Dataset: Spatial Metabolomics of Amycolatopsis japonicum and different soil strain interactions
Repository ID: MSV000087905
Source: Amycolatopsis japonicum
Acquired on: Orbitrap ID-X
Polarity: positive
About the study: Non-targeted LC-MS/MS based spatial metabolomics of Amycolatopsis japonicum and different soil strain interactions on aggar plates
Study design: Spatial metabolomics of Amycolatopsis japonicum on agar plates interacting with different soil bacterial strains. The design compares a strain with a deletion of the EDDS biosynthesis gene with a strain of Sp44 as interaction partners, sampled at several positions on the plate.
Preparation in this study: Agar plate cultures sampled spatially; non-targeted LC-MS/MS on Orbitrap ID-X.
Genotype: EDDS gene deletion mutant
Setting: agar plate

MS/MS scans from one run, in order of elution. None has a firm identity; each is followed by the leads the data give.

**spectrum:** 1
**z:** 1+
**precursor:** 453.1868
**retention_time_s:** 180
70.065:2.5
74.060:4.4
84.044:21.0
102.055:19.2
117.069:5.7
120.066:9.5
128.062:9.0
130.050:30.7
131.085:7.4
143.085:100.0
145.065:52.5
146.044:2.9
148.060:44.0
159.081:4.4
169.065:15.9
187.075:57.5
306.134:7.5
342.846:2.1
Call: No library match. Ranked ion formulas (unconfirmed): C21H29N2O9+ 0.69. Top candidate: [M+H]+ of C21H28N2O9. If C21H29N2O9+: fragment formulas: 187.075 C12H11O2+, 169.065 C12H9O+, 159.081 C11H11O+, 148.060 C5H10NO4+, 145.065 C10H9O+, 143.085 C11H11+, 131.085 C10H11+, 130.050 C5H8NO3+, 120.066 C4H10NO3+, 117.069 C9H9+, 102.055 C4H8NO2+, 84.044 C4H6NO+, 74.060 C3H8NO+.

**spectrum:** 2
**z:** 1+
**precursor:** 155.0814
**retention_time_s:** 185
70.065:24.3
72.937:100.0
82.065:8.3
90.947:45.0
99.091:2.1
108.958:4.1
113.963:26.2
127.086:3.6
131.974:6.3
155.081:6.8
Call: Ion formula probably C7H11N2O2+. Some main peaks are unassigned, so the spectrum may be mixed.

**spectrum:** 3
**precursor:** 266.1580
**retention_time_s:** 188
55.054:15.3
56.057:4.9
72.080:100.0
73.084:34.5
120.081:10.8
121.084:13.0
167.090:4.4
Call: [M+H]+ of C14H20N2O3; probably Valylphenylalanine, CC(C)C(N)C(=O)NC(Cc1ccccc1)C(=O)O or a near isomer. Likely class: Carboxylic acids and derivatives. What was isolated is the M+1 isotope of that ion. Confidence 0.71.

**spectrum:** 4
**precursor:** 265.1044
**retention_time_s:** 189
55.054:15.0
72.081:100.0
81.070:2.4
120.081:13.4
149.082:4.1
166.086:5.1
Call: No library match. Formula: undetermined. Low-mass fragments fit 120.081 C8H10N+, 72.081 C4H10N+, 55.054 C4H7+.

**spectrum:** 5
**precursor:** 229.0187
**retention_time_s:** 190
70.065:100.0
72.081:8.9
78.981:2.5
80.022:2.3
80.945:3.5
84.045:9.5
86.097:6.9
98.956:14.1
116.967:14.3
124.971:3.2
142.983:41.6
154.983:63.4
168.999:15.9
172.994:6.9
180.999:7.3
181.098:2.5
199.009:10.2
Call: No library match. Formula: undetermined.

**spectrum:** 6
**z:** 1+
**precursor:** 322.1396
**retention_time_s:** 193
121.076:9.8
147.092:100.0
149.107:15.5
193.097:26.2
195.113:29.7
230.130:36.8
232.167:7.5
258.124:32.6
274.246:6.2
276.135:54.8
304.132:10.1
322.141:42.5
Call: Likely formula C15H19N3O5 ([M+H]+, ion C15H20N3O5+). Likely class: Carboxylic acids and derivatives. Confidence 0.87.
Peak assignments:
- 121.076 C7H9N2+
- 147.092 C9H11N2+
- 149.107 C9H13N2+
- 193.097 C10H13N2O2+
- 195.113 C10H15N2O2+
- 322.141 precursor

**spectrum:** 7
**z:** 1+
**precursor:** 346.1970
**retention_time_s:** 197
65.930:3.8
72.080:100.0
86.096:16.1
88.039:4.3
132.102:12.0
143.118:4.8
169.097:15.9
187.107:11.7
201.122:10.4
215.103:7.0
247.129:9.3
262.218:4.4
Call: Tentatively Val-Asp-Ile, CCC(C)C(NC(=O)C(CC(=O)O)NC(=O)C(N)C(C)C)C(=O)O or a related isomer (C15H27N3O6, [M+H]+). Likely class: Polypeptides. Confidence 0.52.
Ranked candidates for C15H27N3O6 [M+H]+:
- Val-Asp-Ile, CCC(C)C(NC(=O)C(CC(=O)O)NC(=O)C(N)C(C)C)C(=O)O 0.15
- Val-Asp-Leu, CC(C)CC(NC(=O)C(CC(=O)O)NC(=O)C(N)C(C)C)C(=O)O 0.06
- not listed 0.79
Peak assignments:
- 72.080 C4H10N+
- 86.096 C5H12N+
- 88.039 C3H6NO2+
- 132.102 C6H14NO2+
- 143.118 C7H15N2O+
- 169.097 C8H13N2O2+
- 187.107 C8H15N2O3+
- 201.122 C9H17N2O3+
- 215.103 C9H15N2O4+
- 247.129 C10H19N2O5+

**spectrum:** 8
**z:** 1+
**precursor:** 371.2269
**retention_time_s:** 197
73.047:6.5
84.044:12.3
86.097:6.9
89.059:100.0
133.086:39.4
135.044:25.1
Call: [M+H]+ of C16H34O9, probably Octaethylene glycol, OCCOCCOCCOCCOCCOCCOCCOCCO. Likely class: Organooxygen compounds. Confidence 0.77.
Ranked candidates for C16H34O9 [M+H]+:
- Octaethylene glycol, OCCOCCOCCOCCOCCOCCOCCOCCO 0.77
- not listed 0.23
Peak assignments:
- 89.059 C4H9O2+
- 133.086 C6H13O3+
- 135.044 C8H7O2+

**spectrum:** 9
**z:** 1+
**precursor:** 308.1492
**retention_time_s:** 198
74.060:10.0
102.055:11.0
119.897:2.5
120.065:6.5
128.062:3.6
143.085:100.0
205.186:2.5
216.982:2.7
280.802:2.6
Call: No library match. Ranked ion formulas (unconfirmed): C16H22NO5+ 0.89. If C16H22NO5+: main product ions: 143.085 C11H11+, 120.065 C4H10NO3+, 102.055 C4H8NO2+, 74.060 C3H8NO+.

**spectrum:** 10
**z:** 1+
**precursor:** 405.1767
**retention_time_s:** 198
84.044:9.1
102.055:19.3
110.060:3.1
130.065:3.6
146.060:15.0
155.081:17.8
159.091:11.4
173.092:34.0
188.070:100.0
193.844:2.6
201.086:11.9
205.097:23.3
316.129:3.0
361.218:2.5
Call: Tentatively CC(N)C(=O)NC(CCC(=O)NC(Cc1c[nH]c2ccccc12)C(=O)O)C(=O)O or a related isomer (C19H24N4O6, [M+H]+). Likely class: Carboxylic acids and derivatives. Confidence 0.51.
Ranked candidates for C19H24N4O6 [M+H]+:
- CC(N)C(=O)NC(CCC(=O)O)C(=O)NC(Cc1c[nH]c2ccccc12)C(=O)O 0.26
- CC(NC(=O)C(N)CCC(=O)O)C(=O)NC(Cc1c[nH]c2ccccc12)C(=O)O 0.17
- CC(N)C(=O)NC(CCC(=O)NC(Cc1c[nH]c2ccccc12)C(=O)O)C(=O)O 0.12
- not listed 0.45
Peak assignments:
- 84.044 C4H6NO+
- 102.055 C4H8NO2+
- 146.060 C9H8NO+
- 155.081 C7H11N2O2+
- 159.091 C10H11N2+
- 173.092 C7H13N2O3+
- 188.070 C11H10NO2+
- 201.086 C8H13N2O4+
- 205.097 C11H13N2O2+

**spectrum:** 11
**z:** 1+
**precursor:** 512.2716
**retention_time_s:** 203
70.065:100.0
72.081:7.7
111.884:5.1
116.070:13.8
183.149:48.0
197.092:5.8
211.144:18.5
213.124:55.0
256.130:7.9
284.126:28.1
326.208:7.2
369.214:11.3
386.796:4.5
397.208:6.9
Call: Ion formula probably C23H38N5O8+. Another ion of the same compound would help confirm this. Confidence 0.73.
Peak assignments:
- 70.065 C4H8N+
- 72.081 C4H10N+
- 116.070 C5H10NO2+
- 183.149 C10H19N2O+
- 197.092 C9H13N2O3+
- 211.144 C11H19N2O2+
- 213.124 C10H17N2O3+
- 284.126 C14H20O6+•
- 326.208 C16H28N3O4+
- 397.208 C18H29N4O6+

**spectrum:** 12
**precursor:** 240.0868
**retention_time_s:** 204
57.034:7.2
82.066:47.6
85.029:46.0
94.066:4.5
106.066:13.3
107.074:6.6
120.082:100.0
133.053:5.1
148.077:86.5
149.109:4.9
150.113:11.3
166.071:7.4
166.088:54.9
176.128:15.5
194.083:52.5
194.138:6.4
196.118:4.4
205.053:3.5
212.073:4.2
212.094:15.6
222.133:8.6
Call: Ion formula probably C11H14NO5+. Another ion of the same compound would help confirm this.

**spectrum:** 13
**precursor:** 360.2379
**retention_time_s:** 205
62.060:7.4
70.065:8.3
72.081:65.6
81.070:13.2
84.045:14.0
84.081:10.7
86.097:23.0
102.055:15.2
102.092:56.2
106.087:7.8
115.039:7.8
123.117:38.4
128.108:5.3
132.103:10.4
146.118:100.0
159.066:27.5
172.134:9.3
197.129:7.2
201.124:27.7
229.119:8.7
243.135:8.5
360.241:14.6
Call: Likely formula C18H33NO6 ([M+H]+, ion C18H34NO6+). A better scan would help confirm this. Confidence 0.92.
Peak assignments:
- 62.060 C2H8NO+
- 70.065 C4H8N+
- 72.081 C4H10N+
- 81.070 C6H9+
- 84.045 C4H6NO+
- 84.081 C5H10N+
- 86.097 C5H12N+
- 102.055 C4H8NO2+
- 102.092 C5H12NO+
- 106.087 C4H12NO2+
- 115.039 C5H7O3+
- 123.117 C9H15+
- 128.108 C7H14NO+
- 360.241 precursor

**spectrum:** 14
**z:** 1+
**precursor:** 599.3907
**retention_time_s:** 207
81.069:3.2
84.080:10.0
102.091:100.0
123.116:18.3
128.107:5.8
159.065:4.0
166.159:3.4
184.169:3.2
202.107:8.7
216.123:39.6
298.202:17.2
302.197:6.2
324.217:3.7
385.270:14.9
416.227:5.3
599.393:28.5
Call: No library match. Ranked ion formulas (unconfirmed): C31H55N2O9+ 0.46. Low-mass fragments fit 128.107 C7H14NO+, 123.116 C9H15+, 102.091 C5H12NO+, 84.080 C5H10N+.

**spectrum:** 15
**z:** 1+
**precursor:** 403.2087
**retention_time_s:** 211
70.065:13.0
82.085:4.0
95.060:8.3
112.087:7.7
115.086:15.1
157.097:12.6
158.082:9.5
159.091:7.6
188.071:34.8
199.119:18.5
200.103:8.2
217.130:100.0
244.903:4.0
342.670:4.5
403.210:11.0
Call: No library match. Ranked ion formulas (unconfirmed): C19H27N6O4+ 0.32. Low-mass fragments fit 159.091 C10H11N2+, 157.097 C7H13N2O2+, 115.086 C5H11N2O+, 112.087 C5H10N3+, 95.060 C5H7N2+, 70.065 C4H8N+.

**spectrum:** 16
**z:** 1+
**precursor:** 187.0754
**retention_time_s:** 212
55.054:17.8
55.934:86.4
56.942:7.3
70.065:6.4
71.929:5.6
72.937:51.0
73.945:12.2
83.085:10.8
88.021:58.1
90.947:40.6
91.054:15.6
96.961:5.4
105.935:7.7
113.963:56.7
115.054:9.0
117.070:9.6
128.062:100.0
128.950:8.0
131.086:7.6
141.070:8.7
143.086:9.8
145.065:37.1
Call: The ion is C12H11O2+. Some main peaks are unassigned, so the spectrum may be mixed.

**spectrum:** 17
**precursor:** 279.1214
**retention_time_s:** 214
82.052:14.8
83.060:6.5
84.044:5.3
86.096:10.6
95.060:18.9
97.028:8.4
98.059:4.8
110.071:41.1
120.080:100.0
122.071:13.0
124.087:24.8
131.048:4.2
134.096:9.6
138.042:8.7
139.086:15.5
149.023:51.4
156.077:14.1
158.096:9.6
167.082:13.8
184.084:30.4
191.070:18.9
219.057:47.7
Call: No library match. Formula: undetermined. Low-mass fragments fit 158.096 C11H12N+, 156.077 C6H10N3O2+, 139.086 C7H11N2O+, 134.096 C9H12N+, 124.087 C6H10N3+, 122.071 C6H8N3+, 120.080 C8H10N+, 110.071 C5H8N3+, 97.028 C5H5O2+, 95.060 C5H7N2+, 86.096 C5H12N+, 84.044 C4H6NO+, 83.060 C4H7N2+.

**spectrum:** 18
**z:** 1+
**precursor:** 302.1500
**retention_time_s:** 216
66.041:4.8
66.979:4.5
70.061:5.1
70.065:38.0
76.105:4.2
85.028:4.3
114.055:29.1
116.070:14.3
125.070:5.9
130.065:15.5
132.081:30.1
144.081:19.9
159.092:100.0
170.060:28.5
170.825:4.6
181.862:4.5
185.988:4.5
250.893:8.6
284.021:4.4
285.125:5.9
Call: [M+H]+ of C16H19N3O3; probably trp-pro, NC(Cc1c[nH]c2ccccc12)C(=O)N1CCCC1C(=O)O or a near isomer. Likely class: Carboxylic acids and derivatives. Confidence 0.81.
Ranked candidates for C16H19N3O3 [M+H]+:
- trp-pro, NC(Cc1c[nH]c2ccccc12)C(=O)N1CCCC1C(=O)O 0.81
- not listed 0.19
Peak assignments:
- 70.065 C4H8N+
- 85.028 C4H5O2+
- 114.055 C5H8NO2+
- 116.070 C5H10NO2+
- 125.070 C6H9N2O+
- 130.065 C9H8N+
- 132.081 C9H10N+
- 144.081 C10H10N+
- 159.092 C10H11N2+
- 170.060 C11H8NO+

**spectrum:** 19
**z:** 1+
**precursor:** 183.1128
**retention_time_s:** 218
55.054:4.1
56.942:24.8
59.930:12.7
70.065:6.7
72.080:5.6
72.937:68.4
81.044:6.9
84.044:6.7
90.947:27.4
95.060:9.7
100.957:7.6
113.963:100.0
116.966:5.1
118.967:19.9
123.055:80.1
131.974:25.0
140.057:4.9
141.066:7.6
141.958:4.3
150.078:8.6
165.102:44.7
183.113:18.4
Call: Likely formula C9H14N2O2 ([M+H]+, ion C9H15N2O2+). Some main peaks are unassigned, so the spectrum may be mixed.

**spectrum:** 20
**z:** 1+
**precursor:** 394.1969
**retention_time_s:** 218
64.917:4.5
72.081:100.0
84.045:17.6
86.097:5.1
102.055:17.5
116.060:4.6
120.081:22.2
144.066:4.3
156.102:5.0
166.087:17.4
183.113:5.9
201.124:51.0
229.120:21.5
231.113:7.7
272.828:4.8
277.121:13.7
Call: Tentatively Val-Glu-Phe, CC(C)C(N)C(=O)NC(CCC(=O)O)C(=O)NC(Cc1ccccc1)C(=O)O or a related isomer (C19H27N3O6, [M+H]+). Likely class: Carboxylic acids and derivatives. Confidence 0.70.
Ranked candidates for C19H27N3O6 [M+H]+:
- Val-Glu-Phe, CC(C)C(N)C(=O)NC(CCC(=O)O)C(=O)NC(Cc1ccccc1)C(=O)O 0.70
- not listed 0.30
Peak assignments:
- 72.081 C4H10N+
- 84.045 C4H6NO+
- 86.097 C5H12N+
- 102.055 C4H8NO2+
- 120.081 C8H10N+
- 144.066 C6H10NO3+
- 156.102 C8H14NO2+
- 183.113 C9H15N2O2+
- 229.120 C13H15N3O+•
- 277.121 C17H15N3O+•

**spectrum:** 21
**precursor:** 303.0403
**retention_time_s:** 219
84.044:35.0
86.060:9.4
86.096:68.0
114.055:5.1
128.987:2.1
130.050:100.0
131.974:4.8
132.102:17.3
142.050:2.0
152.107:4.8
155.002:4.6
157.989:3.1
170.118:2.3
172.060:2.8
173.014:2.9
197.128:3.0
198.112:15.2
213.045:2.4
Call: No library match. Formula: undetermined. Low-mass fragments fit 130.050 C5H8NO3+, 114.055 C5H8NO2+, 86.096 C5H12N+, 86.060 C4H8NO+, 84.044 C4H6NO+.

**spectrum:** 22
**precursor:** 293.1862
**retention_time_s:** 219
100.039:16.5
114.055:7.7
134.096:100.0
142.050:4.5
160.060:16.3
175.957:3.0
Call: Ion formula probably C16H25N2O3+. Confidence 0.58.
Peak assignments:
- 100.039 C4H6NO2+
- 114.055 C5H8NO2+
- 134.096 C9H12N+
- 142.050 C6H8NO3+
